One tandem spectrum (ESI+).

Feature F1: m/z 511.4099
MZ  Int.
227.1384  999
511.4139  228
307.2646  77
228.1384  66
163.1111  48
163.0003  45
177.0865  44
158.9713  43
Ranked ion formulas (unconfirmed): C29H55N2O5+, score 0.11. Retention 11.8 min.

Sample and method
Organism: Homo sapiens
Mass spectrometer: maXis
Study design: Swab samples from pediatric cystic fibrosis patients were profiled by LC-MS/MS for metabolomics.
Clinical group: pediatric cystic fibrosis
Method: maXis LC-MS/MS
Project: Pediatric CF samples
Keywords: Cystic fibrosis, pediatric
Accession: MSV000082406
